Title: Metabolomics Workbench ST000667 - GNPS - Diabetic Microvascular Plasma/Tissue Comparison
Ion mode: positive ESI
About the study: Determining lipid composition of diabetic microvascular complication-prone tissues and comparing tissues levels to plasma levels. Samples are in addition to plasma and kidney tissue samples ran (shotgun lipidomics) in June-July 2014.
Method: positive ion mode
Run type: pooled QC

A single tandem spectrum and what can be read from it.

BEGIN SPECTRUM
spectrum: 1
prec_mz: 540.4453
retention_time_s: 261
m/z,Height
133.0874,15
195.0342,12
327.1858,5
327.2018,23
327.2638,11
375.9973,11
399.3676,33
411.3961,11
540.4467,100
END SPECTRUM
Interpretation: Candidate ion formulas, none certain: C32H59N3NaO2+ (score 0.20, explains 70%).
